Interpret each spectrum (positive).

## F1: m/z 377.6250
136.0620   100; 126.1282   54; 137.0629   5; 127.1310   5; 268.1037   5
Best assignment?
Small ions: 136.0620 C5H6N5+, 126.1282 C8H16N+. Possible markers: 136.0620 (protonated adenine). Formula: undetermined. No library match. RT = 198 s

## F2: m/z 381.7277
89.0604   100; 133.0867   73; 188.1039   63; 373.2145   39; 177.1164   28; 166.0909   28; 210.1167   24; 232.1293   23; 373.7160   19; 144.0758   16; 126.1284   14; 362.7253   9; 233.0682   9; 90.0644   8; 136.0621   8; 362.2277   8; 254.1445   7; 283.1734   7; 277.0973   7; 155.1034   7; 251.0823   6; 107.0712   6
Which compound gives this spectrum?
Small ions: 133.0867 C6H13O3+, 126.1284 C8H16N+, 89.0604 C4H9O2+. Possible markers: 133.0867 (polyethylene glycol unit), 89.0604 (polyethylene glycol unit). Formula: undetermined. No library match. RT = 200 s

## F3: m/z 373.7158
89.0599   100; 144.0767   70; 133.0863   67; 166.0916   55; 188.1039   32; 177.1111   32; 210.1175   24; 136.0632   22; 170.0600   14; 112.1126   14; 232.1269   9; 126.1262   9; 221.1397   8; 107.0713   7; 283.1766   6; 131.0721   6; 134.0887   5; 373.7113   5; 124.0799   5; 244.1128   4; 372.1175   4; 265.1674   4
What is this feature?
Small ions: 144.0767 C5H10N3O2+, 133.0863 C6H13O3+, 112.1126 C7H14N+, 89.0599 C4H9O2+. Possible markers: 133.0863 (polyethylene glycol unit), 89.0599 (polyethylene glycol unit). Formula: undetermined. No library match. RT = 200 s

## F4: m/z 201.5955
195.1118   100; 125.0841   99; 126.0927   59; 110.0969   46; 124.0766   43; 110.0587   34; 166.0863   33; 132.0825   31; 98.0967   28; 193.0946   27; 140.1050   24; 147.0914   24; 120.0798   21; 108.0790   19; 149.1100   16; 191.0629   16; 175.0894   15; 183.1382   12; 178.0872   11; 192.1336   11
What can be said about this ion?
Formula: undetermined. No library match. RT = 200 s

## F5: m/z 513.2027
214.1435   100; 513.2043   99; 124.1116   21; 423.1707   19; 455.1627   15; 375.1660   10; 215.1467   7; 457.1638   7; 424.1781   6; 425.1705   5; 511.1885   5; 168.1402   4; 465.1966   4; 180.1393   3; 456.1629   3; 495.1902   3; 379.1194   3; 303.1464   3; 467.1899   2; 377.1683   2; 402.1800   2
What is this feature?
Small ions: 124.1116 C8H14N+. Ranked ion formulas (unconfirmed): C20H38N2O9PS+ (82% of fragment height). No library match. RT = 201 s

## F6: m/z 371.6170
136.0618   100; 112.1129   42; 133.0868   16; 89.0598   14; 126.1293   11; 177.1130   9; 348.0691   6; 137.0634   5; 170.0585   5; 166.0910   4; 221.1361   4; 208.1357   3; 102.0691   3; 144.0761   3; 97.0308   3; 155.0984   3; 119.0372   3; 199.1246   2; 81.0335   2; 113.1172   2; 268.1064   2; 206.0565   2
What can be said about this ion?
Small ions: 133.0868 C6H13O3+, 112.1129 C7H14N+, 89.0598 C4H9O2+. Possible markers: 133.0868 (polyethylene glycol unit). Formula: undetermined. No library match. RT = 202 s

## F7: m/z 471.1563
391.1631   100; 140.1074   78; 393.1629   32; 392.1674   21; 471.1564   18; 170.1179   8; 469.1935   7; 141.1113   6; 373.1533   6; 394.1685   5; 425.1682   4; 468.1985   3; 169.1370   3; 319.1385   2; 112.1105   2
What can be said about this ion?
Small ions: 170.1179 C9H16NO2+, 140.1074 C8H14NO+. Formula: undetermined. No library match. RT = 202 s

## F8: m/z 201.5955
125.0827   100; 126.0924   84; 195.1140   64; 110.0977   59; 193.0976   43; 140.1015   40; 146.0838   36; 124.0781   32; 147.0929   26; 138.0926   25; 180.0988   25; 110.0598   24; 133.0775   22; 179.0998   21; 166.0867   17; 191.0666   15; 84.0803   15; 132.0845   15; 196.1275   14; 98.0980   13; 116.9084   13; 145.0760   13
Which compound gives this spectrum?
Formula: undetermined. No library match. RT = 202 s

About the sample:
Source: Homo sapiens
MS platform: maXis
Study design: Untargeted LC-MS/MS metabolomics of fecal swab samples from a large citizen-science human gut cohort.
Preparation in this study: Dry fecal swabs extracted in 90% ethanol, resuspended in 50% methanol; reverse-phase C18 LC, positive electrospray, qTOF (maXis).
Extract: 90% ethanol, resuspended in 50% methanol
Material: feces
Project: AmericanGut3K dataset
